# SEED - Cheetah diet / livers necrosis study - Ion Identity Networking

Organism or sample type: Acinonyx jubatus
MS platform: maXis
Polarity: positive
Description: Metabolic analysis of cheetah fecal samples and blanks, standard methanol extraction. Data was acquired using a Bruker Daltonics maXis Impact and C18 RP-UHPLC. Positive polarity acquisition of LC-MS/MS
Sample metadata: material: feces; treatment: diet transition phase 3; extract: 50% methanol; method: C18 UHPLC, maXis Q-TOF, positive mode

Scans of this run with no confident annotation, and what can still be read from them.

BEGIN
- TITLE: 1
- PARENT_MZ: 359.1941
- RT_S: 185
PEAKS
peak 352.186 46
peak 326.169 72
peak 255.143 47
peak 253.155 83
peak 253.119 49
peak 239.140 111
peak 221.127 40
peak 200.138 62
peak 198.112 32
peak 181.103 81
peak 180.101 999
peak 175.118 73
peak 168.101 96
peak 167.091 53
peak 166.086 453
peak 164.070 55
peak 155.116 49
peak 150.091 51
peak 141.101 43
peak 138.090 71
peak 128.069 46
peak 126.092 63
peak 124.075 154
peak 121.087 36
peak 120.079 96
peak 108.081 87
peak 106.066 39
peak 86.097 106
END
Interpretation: Tentative composition C18H28N2NaO4+. The call may need more than this one scan. Confidence 0.76.
Peaks: 253.119: C15H18NaO2+ (loss of C3H10N2O2); 239.140: C15H20NaO+ (loss of C3H8N2O3); 180.101: C10H14NO2+ (loss of C8H14NNaO2); 168.101: C9H14NO2+ (loss of C9H14NNaO2); 166.086: C9H12NO2+ (loss of C9H16NNaO2); 164.070: C9H10NO2+ (loss of C9H18NNaO2); 155.116: C8H15N2O+; 150.091: C9H12NO+; 141.101: C7H13N2O+; 128.069: C6H10NO2+; 126.092: C7H12NO+; 124.075: C7H10NO+

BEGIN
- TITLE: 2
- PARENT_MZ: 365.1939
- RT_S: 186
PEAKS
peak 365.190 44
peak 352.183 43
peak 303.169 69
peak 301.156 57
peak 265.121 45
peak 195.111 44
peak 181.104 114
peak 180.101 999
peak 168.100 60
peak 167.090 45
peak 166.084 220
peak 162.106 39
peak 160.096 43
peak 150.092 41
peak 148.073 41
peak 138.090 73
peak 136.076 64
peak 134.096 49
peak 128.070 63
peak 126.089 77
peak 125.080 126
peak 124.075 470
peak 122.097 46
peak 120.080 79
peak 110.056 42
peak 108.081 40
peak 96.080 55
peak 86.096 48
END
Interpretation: Fragments with one fitting formula: 136.076 C8H10NO+, 128.070 C6H10NO2+, 124.075 C7H10NO+, 120.080 C8H10N+, 96.080 C6H10N+.

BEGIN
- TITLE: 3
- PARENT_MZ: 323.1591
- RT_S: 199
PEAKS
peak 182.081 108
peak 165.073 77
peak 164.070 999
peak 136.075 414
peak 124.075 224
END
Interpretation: Tentative composition C16H23N2O5+. Confidence 0.51.
Peaks: 182.081: C9H12NO3+ (loss of C7H11NO2); 164.070: C9H10NO2+ (loss of C7H13NO3); 136.075: C8H10NO+ (loss of C8H13NO4); 124.075: C7H10NO+ (loss of C9H13NO4)

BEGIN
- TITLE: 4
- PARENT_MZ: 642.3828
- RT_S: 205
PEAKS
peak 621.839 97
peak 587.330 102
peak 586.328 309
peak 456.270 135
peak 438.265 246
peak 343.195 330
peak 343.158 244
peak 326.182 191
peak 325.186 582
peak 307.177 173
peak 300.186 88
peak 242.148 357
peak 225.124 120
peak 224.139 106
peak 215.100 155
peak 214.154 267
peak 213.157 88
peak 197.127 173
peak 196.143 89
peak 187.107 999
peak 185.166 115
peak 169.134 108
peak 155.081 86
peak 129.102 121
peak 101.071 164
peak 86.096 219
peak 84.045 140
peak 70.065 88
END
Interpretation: C29H52N7O9+; most likely C29H51N7O9 as [M+H]+. No structure assigned. A better scan would help confirm this. Confidence 0.87.
Peaks: 586.328: C26H46N6O9+•; 438.265: C16H36N7O7+; 300.186: C9H26N5O6+; 242.148: C11H20N3O3+; 225.124: C11H17N2O3+; 224.139: C11H18N3O2+; 215.100: C7H13N5O3+•; 214.154: C10H20N3O2+; 197.127: C10H17N2O2+; 196.143: C10H18N3O+; 187.107: C8H15N2O3+; 155.081: C7H11N2O2+; 129.102: C6H13N2O+; 101.071: C4H9N2O+; 86.096: C5H12N+; 84.045: C4H6NO+; 70.065: C4H8N+

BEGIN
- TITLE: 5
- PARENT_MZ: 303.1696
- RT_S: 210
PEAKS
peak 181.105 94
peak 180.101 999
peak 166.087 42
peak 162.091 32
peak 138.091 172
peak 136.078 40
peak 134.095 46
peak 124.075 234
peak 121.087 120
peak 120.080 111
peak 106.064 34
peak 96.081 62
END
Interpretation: Tentative composition C17H23N2O3+. Confidence 0.53.
Peaks: 180.101: C10H14NO2+ (loss of C7H9NO); 138.091: C8H12NO+ (loss of C9H11NO2); 134.095: C9H12N+ (loss of C8H11NO3); 124.075: C7H10NO+ (loss of C10H13NO2); 121.087: C8H11N+•; 120.080: C8H10N+ (loss of C9H13NO3); 96.081: C6H10N+

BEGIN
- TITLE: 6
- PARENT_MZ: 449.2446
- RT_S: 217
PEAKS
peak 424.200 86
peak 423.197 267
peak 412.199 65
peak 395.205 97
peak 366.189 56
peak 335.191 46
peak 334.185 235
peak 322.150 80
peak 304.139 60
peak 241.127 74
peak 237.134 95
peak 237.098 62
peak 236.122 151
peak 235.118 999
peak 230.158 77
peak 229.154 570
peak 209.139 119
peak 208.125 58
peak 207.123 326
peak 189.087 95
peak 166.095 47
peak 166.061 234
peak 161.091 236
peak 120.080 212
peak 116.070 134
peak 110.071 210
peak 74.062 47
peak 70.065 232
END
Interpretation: Likely magnesium adduct ion: MgC17H37N4O8+. Confidence 0.81.

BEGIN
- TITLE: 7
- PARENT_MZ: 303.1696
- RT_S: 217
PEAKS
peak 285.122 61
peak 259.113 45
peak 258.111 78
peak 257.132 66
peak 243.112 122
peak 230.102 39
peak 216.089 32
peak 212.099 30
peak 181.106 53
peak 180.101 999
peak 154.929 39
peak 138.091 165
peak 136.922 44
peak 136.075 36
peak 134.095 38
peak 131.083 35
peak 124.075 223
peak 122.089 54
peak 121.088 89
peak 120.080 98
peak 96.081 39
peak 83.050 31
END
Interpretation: Tentative composition C17H23N2O3+. Confidence 0.53.
Peaks: 258.111: C15H16NO3+ (loss of C2H7N); 243.112: C14H15N2O2+ (loss of C3H8O); 180.101: C10H14NO2+ (loss of C7H9NO); 138.091: C8H12NO+ (loss of C9H11NO2); 124.075: C7H10NO+ (loss of C10H13NO2); 120.080: C8H10N+ (loss of C9H13NO3)

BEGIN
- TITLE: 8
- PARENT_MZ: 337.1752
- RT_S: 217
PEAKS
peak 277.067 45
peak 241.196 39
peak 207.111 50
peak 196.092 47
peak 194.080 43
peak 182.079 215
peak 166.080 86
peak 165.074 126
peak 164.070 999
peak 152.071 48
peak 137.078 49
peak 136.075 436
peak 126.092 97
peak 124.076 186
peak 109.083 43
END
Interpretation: Tentative composition C17H25N2O5+. Confidence 0.54.
Peaks: 207.111: C11H15N2O2+ (loss of C6H10O3); 194.080: C10H12NO3+ (loss of C7H13NO2); 164.070: C9H10NO2+ (loss of C8H15NO3); 152.071: C8H10NO2+ (loss of C9H15NO3); 136.075: C8H10NO+; 124.076: C7H10NO+

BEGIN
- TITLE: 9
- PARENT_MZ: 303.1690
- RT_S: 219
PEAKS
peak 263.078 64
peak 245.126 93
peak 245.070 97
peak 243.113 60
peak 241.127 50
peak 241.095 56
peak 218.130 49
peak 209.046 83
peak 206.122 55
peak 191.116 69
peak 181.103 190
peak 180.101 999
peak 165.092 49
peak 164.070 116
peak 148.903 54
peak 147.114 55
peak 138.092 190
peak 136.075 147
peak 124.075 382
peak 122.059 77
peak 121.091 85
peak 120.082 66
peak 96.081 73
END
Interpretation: Tentative composition C17H23N2O3+. Confidence 0.53.
Peaks: 243.113: C14H15N2O2+ (loss of C3H8O); 191.116: C11H15N2O+ (loss of C6H8O2); 180.101: C10H14NO2+ (loss of C7H9NO); 164.070: C9H10NO2+ (loss of C8H13NO); 138.092: C8H12NO+ (loss of C9H11NO2); 136.075: C8H10NO+ (loss of C9H13NO2); 124.075: C7H10NO+ (loss of C10H13NO2); 122.059: C7H8NO+ (loss of C10H15NO2); 96.081: C6H10N+

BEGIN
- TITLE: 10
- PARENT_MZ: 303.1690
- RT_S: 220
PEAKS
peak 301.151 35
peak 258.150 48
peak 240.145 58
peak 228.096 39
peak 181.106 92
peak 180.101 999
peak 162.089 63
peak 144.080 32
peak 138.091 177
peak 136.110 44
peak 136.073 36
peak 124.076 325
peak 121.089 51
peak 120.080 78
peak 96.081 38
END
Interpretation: Tentative composition C17H23N2O3+. Confidence 0.53.
Peaks: 180.101: C10H14NO2+ (loss of C7H9NO); 138.091: C8H12NO+ (loss of C9H11NO2); 124.076: C7H10NO+ (loss of C10H13NO2); 120.080: C8H10N+ (loss of C9H13NO3)

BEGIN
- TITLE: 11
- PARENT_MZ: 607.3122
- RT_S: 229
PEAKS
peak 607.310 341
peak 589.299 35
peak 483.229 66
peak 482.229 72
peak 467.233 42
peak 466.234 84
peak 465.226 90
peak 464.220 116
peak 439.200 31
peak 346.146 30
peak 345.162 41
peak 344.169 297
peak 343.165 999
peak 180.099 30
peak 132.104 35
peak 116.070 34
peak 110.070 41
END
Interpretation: C33H43N4O7+; most likely C33H42N4O7 as [M+H]+. No structure assigned. Class: Tetrapyrroles and derivatives. Confidence 0.83.
Peaks: 607.310: C33H43N4O7+ precursor; 482.229: C31H32NO4+ (loss of C2H11N3O3); 467.233: C30H31N2O3+ (loss of C3H12N2O4); 466.234: C31H32NO3+ (loss of C2H11N3O4); 465.226: C28H33O6+ (loss of C5H10N4O); 464.220: C31H30NO3+ (loss of C2H13N3O4); 343.165: C19H23N2O4+; 110.070: C5H8N3+

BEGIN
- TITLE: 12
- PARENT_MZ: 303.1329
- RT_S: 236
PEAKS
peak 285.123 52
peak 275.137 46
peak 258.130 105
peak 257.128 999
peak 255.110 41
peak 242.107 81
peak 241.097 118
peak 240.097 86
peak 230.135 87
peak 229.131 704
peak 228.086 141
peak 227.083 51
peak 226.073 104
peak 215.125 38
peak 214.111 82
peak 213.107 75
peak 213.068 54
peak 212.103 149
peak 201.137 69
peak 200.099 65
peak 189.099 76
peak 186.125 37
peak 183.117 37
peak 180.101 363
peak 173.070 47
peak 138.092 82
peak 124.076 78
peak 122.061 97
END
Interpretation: The ion is C16H19N2O4+. A better scan would help confirm this. Confidence 0.95.
Peaks: 285.123: C16H17N2O3+ (loss of H2O); 275.137: C15H19N2O3+ (loss of CO); 257.128: C15H17N2O2+ (loss of CH2O2); 255.110: C15H15N2O2+ (loss of CH4O2); 241.097: C14H13N2O2+ (loss of C2H6O2); 226.073: C13H10N2O2+•; 212.103: C11H16O4+•; 180.101: C10H14NO2+ (loss of C6H5NO2); 173.070: C10H9N2O+ (loss of C6H10O3)

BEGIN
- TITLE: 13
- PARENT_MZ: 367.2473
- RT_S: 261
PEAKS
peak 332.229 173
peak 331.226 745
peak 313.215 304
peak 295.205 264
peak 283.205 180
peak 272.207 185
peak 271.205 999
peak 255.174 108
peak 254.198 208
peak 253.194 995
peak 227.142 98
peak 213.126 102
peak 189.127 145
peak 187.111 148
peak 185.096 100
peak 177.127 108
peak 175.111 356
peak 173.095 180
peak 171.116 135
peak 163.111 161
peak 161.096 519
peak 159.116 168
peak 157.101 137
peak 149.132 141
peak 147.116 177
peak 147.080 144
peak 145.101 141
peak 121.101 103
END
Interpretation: [M+H]+ of C21H34O5; best candidate, uncertain: Cortolone, CC12CCC(O)CC1CCC1C2C(=O)CC2(C)C1CCC2(O)C(O)CO. Class: Steroids and steroid derivatives. Confidence 0.56.
Ranked candidates for C21H34O5 [M+H]+: Cortolone, CC12CCC(O)CC1CCC1C2C(=O)CC2(C)C1CCC2(O)C(O)CO 56%; not listed 44%
Peaks: 331.226: C21H31O3+ (loss of 2 H2O); 313.215: C21H29O2+ (loss of 3 H2O); 295.205: C21H27O+ (loss of H8O4); 283.205: C20H27O+ (loss of CH8O4); 271.205: C19H27O+ (loss of C2H8O4); 255.174: C18H23O+ (loss of C3H12O4); 253.194: C19H25+ (loss of C2H10O5); 189.127: C13H17O+ (loss of C8H18O4); 187.111: C13H15O+ (loss of C8H20O4); 185.096: C13H13O+ (loss of C8H22O4); 177.127: C12H17O+ (loss of C9H18O4); 175.111: C12H15O+ (loss of C9H20O4); 173.095: C12H13O+ (loss of C9H22O4); 171.116: C13H15+ (loss of C8H20O5); 163.111: C11H15O+; 161.096: C11H13O+; 159.116: C12H15+; 157.101: C12H13+; 149.132: C11H17+; 147.116: C11H15+; 147.080: C10H11O+; 145.101: C11H13+; 121.101: C9H13+

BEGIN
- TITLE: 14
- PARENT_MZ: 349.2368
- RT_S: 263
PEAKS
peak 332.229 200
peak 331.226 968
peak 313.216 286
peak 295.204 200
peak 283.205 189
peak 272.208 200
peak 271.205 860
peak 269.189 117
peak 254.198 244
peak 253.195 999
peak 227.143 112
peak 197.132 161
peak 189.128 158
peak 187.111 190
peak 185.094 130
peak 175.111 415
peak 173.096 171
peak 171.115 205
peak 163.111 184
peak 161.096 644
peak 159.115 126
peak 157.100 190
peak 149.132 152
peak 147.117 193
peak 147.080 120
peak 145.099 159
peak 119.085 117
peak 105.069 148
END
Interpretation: [M+H]+ of C21H32O4; best candidate, uncertain: Alfadolone, CC12CC(=O)C3C(CCC4CC(O)CCC43C)C1CCC2C(=O)CO. Confidence 0.52.
Ranked candidates for C21H32O4 [M+H]+: Alfadolone, CC12CC(=O)C3C(CCC4CC(O)CCC43C)C1CCC2C(=O)CO 52%; CC(=O)C1(O)CCC2C3CCC4CC(O)CCC4(C)C3C(=O)CC21C 19%; CC12CCC3C(CCC4=CC(=O)CC(O)C43C)C1CCC2C(O)CO 5%; CC(=O)C1CCC2C3CCC4CC(O)C(O)CC4(C)C3C(=O)CC12C 3%; not listed 21%
Peaks: 331.226: C21H31O3+ (loss of H2O); 313.216: C21H29O2+ (loss of 2 H2O); 295.204: C21H27O+ (loss of 3 H2O); 283.205: C20H27O+ (loss of CH6O3); 271.205: C19H27O+ (loss of C2H6O3); 269.189: C19H25O+ (loss of C2H8O3); 253.195: C19H25+ (loss of C2H8O4); 189.128: C13H17O+ (loss of C8H16O3); 187.111: C13H15O+ (loss of C8H18O3); 185.094: C13H13O+ (loss of C8H20O3); 175.111: C12H15O+ (loss of C9H18O3); 173.096: C12H13O+ (loss of C9H20O3); 163.111: C11H15O+ (loss of C10H18O3); 161.096: C11H13O+ (loss of C10H20O3); 159.115: C12H15+ (loss of C9H18O4); 157.100: C12H13+ (loss of C9H20O4); 149.132: C11H17+; 147.117: C11H15+; 147.080: C10H11O+; 119.085: C9H11+; 105.069: C8H9+

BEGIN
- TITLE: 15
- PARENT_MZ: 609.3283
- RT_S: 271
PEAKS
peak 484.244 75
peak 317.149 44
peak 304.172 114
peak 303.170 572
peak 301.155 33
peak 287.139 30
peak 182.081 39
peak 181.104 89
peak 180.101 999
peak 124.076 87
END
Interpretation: C33H45N4O7+; most likely C33H44N4O7 as [M+H]+. No structure assigned. Class: Tetrapyrroles and derivatives. Confidence 0.87.
Ranked candidates for C33H44N4O7 [M+H]+: CCC1=C(C)C(Cc2[nH]c(Cc3[nH]c(CC4NC(=O)C(C)=C4CCO)c(C)c3CCC(=O)O)c(CCC(=O)O)c2C)NC1=O 30%; CC=C1C(=O)NC(Cc2[nH]c(Cc3[nH]c(=CC4NC(=O)C(C)C4CC)c(=CO)c3CCC(=O)O)c(CCC(=O)O)c2C)C1C 4%; CCC1C(=O)NC(Cc2[nH]c(Cc3[nH]c(C=C4NC(=O)C(C)C4CC)c(C)c3CCC(=O)O)c(CCC(=O)O)c2C)C1=CO 4%; not listed 62%
Peaks: 317.149: C17H21N2O4+; 303.170: C17H23N2O3+; 180.101: C10H14NO2+; 124.076: C7H10NO+

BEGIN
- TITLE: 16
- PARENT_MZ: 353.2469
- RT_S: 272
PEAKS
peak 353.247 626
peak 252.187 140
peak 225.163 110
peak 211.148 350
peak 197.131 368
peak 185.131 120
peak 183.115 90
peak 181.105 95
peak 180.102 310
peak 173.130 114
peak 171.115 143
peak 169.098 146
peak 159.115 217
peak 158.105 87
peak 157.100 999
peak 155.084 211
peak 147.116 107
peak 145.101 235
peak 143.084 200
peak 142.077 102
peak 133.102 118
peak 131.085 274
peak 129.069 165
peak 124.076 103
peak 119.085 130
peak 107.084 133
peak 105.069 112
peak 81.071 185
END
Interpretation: C24H33O2+; most likely C24H36O4 as [M+H-2H2O]+. No structure assigned. Confidence 0.88.
Peaks: 353.247: C24H33O2+ precursor; 252.187: C19H24+•; 225.163: C17H21+ (loss of C7H12O2); 211.148: C16H19+ (loss of C8H14O2); 197.131: C15H17+ (loss of C9H16O2); 183.115: C14H15+ (loss of C10H18O2); 171.115: C13H15+ (loss of C11H18O2); 157.100: C12H13+ (loss of C12H20O2); 155.084: C12H11+ (loss of C12H22O2); 147.116: C11H15+; 145.101: C11H13+; 143.084: C11H11+; 142.077: C11H10+•; 131.085: C10H11+; 129.069: C10H9+; 119.085: C9H11+; 107.084: C8H11+; 105.069: C8H9+

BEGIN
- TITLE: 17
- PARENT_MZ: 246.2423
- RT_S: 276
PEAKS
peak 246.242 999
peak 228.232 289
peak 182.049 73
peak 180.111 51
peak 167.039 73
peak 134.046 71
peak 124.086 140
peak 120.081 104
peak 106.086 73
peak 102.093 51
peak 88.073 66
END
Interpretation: The ion is C14H32NO2+. A better scan would help confirm this.

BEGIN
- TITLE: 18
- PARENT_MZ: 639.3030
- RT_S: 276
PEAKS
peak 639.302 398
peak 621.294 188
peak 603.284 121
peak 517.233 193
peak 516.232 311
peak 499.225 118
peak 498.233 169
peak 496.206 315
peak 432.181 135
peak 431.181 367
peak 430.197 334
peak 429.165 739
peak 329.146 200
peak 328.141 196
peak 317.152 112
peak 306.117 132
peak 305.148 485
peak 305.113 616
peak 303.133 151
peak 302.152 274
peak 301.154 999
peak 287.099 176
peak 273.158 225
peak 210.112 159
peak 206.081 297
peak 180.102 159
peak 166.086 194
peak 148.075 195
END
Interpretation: Formula candidates: C36H44N2NaO7+ (score 0.11, explains 100%).

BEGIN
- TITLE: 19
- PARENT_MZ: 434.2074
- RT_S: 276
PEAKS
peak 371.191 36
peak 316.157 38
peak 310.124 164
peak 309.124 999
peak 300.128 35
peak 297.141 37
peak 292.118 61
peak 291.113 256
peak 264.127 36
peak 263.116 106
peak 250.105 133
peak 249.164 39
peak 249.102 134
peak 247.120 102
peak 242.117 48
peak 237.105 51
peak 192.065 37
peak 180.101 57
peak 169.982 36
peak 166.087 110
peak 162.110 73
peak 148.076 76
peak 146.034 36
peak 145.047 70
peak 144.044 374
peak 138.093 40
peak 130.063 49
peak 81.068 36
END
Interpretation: C25H28N3O4+; most likely C25H27N3O4 as [M+H]+. No structure assigned. A better scan would help confirm this. Confidence 0.73.
Peaks: 309.124: C18H17N2O3+ (loss of C7H11NO); 263.116: C17H15N2O+ (loss of C8H13NO3); 250.105: C13H16NO4+ (loss of C12H12N2); 249.102: C16H13N2O+ (loss of C9H15NO3); 247.120: C14H17NO3+•; 242.117: C15H16NO2+ (loss of C10H12N2O2); 180.101: C10H14NO2+; 144.044: C9H6NO+
